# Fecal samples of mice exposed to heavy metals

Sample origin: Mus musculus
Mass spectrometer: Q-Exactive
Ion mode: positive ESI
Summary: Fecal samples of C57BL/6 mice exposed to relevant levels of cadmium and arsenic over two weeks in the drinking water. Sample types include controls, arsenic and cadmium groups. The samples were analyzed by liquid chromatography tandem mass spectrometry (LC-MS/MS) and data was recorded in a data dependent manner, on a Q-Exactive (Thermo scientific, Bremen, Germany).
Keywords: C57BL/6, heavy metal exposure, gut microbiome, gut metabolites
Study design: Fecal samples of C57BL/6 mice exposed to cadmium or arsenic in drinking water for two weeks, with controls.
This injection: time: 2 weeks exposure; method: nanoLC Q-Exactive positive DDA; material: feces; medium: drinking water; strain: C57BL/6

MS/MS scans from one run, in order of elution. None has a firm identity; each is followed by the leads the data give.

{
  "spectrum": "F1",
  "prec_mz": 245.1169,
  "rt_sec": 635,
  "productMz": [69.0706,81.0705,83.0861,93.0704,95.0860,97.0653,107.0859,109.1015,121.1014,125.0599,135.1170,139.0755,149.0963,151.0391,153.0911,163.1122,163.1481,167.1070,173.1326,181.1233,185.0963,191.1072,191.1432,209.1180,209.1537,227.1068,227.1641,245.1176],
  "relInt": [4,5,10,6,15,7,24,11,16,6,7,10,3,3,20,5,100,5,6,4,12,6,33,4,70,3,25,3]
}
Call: Ion formula probably C15H17O3+. Another ion of the same compound would help confirm this. Some main peaks are unassigned, so the spectrum may be mixed.

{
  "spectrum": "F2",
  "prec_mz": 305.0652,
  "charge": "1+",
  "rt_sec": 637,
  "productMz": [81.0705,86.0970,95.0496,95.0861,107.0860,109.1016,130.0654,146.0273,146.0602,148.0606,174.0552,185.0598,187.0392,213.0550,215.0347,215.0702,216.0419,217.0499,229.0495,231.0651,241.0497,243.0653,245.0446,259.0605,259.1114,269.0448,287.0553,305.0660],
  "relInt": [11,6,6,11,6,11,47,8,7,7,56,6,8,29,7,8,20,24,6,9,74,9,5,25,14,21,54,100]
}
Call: Mass differences fit H2O to 287.0553, 2 H2O to 269.0448, CH2O2 to 259.0605, CH2O2 + H2O to 241.0497. Small ions: 130.0654 C9H8N+, 107.0860 C8H11+, 95.0861 C7H11+, 95.0496 C6H7O+, 86.0970 C5H12N+, 81.0705 C6H9+. Formula: undetermined. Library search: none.

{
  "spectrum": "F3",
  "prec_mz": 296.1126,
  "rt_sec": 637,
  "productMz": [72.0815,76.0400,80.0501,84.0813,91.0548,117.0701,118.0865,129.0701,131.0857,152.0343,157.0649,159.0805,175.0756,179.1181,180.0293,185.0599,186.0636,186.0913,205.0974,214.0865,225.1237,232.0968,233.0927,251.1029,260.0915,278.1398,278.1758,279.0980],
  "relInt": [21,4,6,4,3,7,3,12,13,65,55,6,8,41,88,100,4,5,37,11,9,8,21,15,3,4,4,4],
  "ion": ["C4H10N+","C2H6NO2+","C5H6N+","","","C9H9+","","C10H9+","C10H11+","C7H6NO3+","C11H9O+","C11H11O+","C11H11O2+","","C8H6NO4+","C12H9O2+","","C12H12NO+","","C13H12NO2+ (CH6O4 lost)","","C13H14NO3+ (CH2O2 + H2O lost)","","","","","",""]
}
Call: Ion C14H18NO6+, likely [M+H]+ of C14H17NO6; structure open. A better scan would help confirm this.

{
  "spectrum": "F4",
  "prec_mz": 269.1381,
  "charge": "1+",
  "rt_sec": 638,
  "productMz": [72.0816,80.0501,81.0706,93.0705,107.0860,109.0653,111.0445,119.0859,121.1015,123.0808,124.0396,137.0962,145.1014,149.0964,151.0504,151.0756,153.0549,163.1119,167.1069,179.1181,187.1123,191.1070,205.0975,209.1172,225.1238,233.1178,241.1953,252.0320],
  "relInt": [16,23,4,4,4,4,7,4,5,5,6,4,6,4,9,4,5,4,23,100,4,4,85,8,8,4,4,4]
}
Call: Ion formula C14H21O5+; adduct and structure open. A better scan would help confirm this. Some main peaks are unassigned, so the spectrum may be mixed.

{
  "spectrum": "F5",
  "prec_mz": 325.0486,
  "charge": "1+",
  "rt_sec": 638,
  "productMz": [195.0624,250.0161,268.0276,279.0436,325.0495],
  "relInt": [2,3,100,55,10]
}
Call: Mass differences fit CH2O2 to 279.0436. Formula candidates: C13H13N2O6S+ 0.87. Top candidate: [M+H]+ of C13H12N2O6S. Assuming C13H13N2O6S+: peaks explained: 279.0436 C12H11N2O4S+, 268.0276 C11H10NO5S+. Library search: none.

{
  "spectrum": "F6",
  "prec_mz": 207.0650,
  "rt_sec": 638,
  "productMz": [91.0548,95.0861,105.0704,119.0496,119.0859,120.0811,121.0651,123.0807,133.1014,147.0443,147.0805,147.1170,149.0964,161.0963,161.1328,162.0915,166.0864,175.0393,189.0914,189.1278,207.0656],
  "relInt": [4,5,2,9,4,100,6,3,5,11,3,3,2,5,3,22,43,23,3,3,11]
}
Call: Mass differences fit CH4O to 175.0393, C2H4O2 to 147.0443. Small ions: 121.0651 C8H9O+, 95.0861 C7H11+. Formula: undetermined. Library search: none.

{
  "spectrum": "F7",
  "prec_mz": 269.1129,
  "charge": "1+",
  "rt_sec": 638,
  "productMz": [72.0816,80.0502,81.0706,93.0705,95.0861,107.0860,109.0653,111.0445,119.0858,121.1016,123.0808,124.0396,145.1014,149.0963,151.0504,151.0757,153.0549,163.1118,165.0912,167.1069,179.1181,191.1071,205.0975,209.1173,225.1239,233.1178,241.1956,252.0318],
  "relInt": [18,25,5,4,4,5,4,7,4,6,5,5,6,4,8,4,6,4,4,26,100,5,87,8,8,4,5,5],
  "ion": ["C4H10N+","C5H6N+","C6H9+","C7H9+","C7H11+","C8H11+","C7H9O+","C6H7O2+","","C9H13+","C8H11O+","C6H6NO2+","C11H13+","","C7H7N2O2+","","C8H9O3+","C11H15O+","","C10H15O2+","C10H15N2O+ (C2H2O4 lost)","","C11H13N2O2+ (CH2O2 + H2O lost)","","C11H17N2O3+ (CO2 lost)","","",""]
}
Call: Ion C12H17N2O5+, likely [M+H]+ of C12H16N2O5; structure open.
Candidates for C12H16N2O5 [M+H]+, with the chance of each: CC(C)C(NC(=O)Cn1cccc1C(=O)O)C(=O)O (in silico) 22% | something else 78%

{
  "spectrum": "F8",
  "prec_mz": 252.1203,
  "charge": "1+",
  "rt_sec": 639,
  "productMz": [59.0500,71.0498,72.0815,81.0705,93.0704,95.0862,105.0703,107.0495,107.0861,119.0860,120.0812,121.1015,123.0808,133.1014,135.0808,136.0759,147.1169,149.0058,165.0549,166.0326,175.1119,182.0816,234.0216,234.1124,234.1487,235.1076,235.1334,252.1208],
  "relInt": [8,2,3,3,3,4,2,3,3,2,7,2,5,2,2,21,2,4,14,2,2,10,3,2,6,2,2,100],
  "ion": ["C3H7O+","C4H7O+","C4H10N+","C6H9+","C7H9+","C7H11+","C8H9+","C7H7O+","C8H11+","C9H11+","C8H10N+","C9H13+","C8H11O+","C10H13+","C9H11O+","C8H10NO+","","","C9H9O3+ (C2H10NNaO lost)","","","C9H12NO3+ (C2H7NaO lost)","","","","","","C11H19NNaO4+ precursor"]
}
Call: Ion formula probably C11H19NNaO4+. Another ion of the same compound would help confirm this.

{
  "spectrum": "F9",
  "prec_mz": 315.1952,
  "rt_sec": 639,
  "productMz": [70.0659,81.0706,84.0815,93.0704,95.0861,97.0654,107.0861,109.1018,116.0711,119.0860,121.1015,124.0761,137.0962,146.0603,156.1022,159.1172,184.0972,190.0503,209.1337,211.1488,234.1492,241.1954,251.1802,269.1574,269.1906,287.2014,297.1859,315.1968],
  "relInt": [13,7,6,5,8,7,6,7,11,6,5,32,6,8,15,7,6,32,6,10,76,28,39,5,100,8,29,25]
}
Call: Mass differences fit H2O to 297.1859, CH2O2 to 269.1906, CH2O2 + H2O to 251.1802, C2H2O3 to 241.1954. Small ions: 159.1172 C12H15+, 124.0761 C7H10NO+, 121.1015 C9H13+, 119.0860 C9H11+, 109.1018 C8H13+, 107.0861 C8H11+, 97.0654 C6H9O+, 95.0861 C7H11+, 93.0704 C7H9+, 84.0815 C5H10N+, 81.0706 C6H9+, 70.0659 C4H8N+. Formula: undetermined. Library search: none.

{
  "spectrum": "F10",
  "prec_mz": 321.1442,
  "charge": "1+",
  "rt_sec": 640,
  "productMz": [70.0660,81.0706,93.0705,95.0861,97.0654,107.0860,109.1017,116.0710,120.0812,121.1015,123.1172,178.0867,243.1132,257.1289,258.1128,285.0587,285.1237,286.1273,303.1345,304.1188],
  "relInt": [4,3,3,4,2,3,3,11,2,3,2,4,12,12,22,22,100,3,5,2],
  "ion": ["C4H8N+","","","C7H11+","","","","C5H10NO2+","","","","C10H12NO2+","C14H15N2O2+ (C2H6O3 lost)","C15H17N2O2+ (CH2O2 + H2O lost)","C15H16NO3+ (CH5NO2 lost)","","C16H17N2O3+ (2 H2O lost)","","C16H19N2O4+ (H2O lost)",""]
}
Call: Ion C16H21N2O5+, likely [M+H]+ of C16H20N2O5; structure open.

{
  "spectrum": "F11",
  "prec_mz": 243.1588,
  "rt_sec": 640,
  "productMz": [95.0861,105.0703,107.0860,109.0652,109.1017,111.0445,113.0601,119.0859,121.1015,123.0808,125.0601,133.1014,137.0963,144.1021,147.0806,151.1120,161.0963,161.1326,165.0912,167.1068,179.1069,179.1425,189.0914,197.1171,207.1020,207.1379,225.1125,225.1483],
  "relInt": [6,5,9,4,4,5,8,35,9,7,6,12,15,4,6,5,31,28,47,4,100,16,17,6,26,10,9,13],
  "ion": ["C7H11+","C8H9+","C8H11+","","C8H13+","C6H7O2+","C6H9O2+","C9H11+","C9H13+","C8H11O+","C7H9O2+","C10H13+","C9H13O+","","C10H11O+ (C3H12O3 lost)","C10H15O+ (C3H8O3 lost)","C11H13O+ (C2H10O3 lost)","C12H17+ (CH6O4 lost)","C10H13O2+ (C3H10O2 lost)","","C11H15O2+ (C2H8O2 lost)","","","C11H17O3+ (C2H6O lost)","","C13H19O2+ (2 H2O lost)","","C13H21O3+ (H2O lost)"]
}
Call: Ion C13H23O4+, likely [M+H]+ of C13H22O4; structure open.

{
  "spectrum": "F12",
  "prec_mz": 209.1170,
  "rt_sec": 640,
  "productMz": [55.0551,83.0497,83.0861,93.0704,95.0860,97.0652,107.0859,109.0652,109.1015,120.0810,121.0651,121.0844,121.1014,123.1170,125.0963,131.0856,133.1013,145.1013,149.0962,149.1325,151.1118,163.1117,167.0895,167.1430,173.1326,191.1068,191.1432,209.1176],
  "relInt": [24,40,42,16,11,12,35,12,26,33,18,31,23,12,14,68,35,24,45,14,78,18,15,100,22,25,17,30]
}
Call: Mass differences fit H2O to 191.1068, CH2O2 to 163.1117, C2H4O2 to 149.0962, CH2O2 + H2O to 145.1013. Small ions: 149.1325 C11H17+, 145.1013 C11H13+, 133.1013 C10H13+, 131.0856 C10H11+, 123.1170 C9H15+, 121.1014 C9H13+, 121.0651 C8H9O+, 109.1015 C8H13+, 109.0652 C7H9O+, 107.0859 C8H11+, 97.0652 C6H9O+, 95.0860 C7H11+, 93.0704 C7H9+, 83.0861 C6H11+, 83.0497 C5H7O+, 55.0551 C4H7+. Formula: undetermined. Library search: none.

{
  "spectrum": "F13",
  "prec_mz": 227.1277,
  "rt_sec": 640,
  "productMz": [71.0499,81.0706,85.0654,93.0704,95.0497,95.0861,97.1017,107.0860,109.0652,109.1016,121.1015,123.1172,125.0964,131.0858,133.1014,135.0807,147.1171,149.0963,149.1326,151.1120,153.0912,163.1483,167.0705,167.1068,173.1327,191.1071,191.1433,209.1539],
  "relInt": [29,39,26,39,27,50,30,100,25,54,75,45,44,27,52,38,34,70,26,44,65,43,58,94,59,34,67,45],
  "ion": ["C4H7O+","C6H9+","C5H9O+","C7H9+","C6H7O+","C7H11+","C7H13+","C8H11+","C7H9O+","C8H13+","C9H13+","C9H15+","C8H13O+","C10H11+ (C2H8O4 lost)","C10H13+ (C2H6O4 lost)","C9H11O+ (C3H8O3 lost)","C11H15+ (CH4O4 lost)","C10H13O+ (C2H6O3 lost)","C11H17+ (CH2O4 lost)","C10H15O+ (C2H4O3 lost)","C9H13O2+ (C3H6O2 lost)","","C9H11O3+ (C3H8O lost)","C10H15O2+ (C2H4O2 lost)","","C12H15O2+ (2 H2O lost)","",""]
}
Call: Ion C12H19O4+, likely [M+H]+ of C12H18O4; structure open.

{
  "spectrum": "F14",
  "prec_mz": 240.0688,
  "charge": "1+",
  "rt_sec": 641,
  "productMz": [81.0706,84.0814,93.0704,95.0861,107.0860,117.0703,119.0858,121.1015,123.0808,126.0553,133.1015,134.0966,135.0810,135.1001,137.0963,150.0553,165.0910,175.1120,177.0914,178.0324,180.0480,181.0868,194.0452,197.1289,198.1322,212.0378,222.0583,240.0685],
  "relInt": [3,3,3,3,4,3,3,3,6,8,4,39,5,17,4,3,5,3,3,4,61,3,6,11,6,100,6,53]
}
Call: Mass differences fit C2H4 to 212.0378, C2H4O2 to 180.0480. Formula candidates: C11H14NO3S+ 0.85. Top candidate: [M+H]+ of C11H13NO3S. Assuming C11H14NO3S+: main product ions: 222.0583 C11H12NO2S+, 212.0378 C9H10NO3S+, 180.0480 C9H10NOS+, 178.0324 C9H8NOS+, 165.0910 C10H13O2+, 135.0810 C9H11O+, 134.0966 C9H12N+, 126.0553 C6H8NO2+, 123.0808 C8H11O+. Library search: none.

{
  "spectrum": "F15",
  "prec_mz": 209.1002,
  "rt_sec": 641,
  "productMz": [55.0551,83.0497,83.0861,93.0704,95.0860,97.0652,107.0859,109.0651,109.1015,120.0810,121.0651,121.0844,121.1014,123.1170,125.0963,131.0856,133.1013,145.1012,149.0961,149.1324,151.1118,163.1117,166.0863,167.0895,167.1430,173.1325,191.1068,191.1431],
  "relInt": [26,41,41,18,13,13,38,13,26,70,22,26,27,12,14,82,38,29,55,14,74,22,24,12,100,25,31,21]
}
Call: Ion formula probably C11H14NO3+. The selected precursor is its M+1 isotope peak.

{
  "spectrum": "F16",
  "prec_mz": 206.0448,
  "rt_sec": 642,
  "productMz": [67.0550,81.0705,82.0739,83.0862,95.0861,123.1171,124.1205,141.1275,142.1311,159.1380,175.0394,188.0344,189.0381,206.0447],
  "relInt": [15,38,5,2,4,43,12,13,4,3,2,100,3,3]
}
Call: Ion C10H8NO4+, likely [M+H]+ of C10H7NO4; structure open.

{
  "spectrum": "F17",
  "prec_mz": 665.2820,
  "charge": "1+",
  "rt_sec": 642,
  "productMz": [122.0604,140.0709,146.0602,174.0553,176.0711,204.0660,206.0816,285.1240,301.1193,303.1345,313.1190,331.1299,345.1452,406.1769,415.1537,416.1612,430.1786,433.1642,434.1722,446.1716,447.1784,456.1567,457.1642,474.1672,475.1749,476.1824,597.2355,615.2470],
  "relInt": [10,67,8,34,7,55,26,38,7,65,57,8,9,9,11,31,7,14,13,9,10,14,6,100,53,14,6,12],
  "ion": ["C7H8NO+","C7H10NO2+","C9H8NO+","C10H8NO2+","C10H10NO2+","C11H10NO3+","C11H12NO3+","C16H17N2O3+","C16H17N2O4+","C16H19N2O4+","C17H17N2O4+","C17H19N2O5+","C18H21N2O5+","C23H24N3O4+","","C24H22N3O4+","C25H24N3O4+","","C24H24N3O5+","C25H24N3O5+","C22H27N2O8+","C26H22N3O5+","","C26H24N3O6+","","C26H26N3O6+","C33H33N4O7+ (CH8O3 lost)","C33H35N4O8+ (CH6O2 lost)"]
}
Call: Ion formula probably C34H41N4O10+.

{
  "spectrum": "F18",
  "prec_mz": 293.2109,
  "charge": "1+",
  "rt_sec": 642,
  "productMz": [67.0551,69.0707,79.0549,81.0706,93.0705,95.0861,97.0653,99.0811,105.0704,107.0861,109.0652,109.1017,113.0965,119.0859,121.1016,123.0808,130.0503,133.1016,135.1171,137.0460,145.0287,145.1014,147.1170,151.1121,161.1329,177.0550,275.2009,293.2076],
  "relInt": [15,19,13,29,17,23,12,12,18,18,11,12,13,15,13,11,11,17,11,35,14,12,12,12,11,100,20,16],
  "ion": ["C5H7+","C5H9+","C6H7+","C6H9+","C7H9+","C7H11+","C6H9O+","C6H11O+","C8H9+","C8H11+","C7H9O+","C8H13+","C7H13O+","C9H11+","C9H13+","C8H11O+","","C10H13+","C10H15+","","","C11H13+","C11H15+","C10H15O+","C12H17+","","C18H27O2+ (H2O lost)",""]
}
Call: Ion formula C18H29O3+; adduct and structure open.

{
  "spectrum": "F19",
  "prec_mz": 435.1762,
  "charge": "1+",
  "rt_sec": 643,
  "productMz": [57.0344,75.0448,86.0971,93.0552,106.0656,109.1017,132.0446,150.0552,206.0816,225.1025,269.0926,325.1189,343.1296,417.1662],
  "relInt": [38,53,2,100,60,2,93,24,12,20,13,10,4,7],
  "ion": ["C3H5O+","C3H7O2+","","C3H9O3+","C7H8N+","","C8H6NO+","C8H8NO2+","C11H12NO3+","C14H13N2O+","C15H13N2O3+","C18H17N2O4+","C18H19N2O5+ (C3H8O3 lost)","C21H25N2O7+ (H2O lost)"]
}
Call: Ion C21H27N2O8+, likely [M+H]+ of C21H26N2O8; structure open.
Candidates for C21H26N2O8 [M+H]+, with the chance of each: O=C(Nc1ccc(Cc2ccc(NC(=O)OCC(O)CO)cc2)cc1)OCC(O)CO (in silico) 20% | O=C(Nc1ccc(Cc2ccc(NC(=O)OC(CO)CO)cc2)cc1)OC(CO)CO 3% | something else 77%
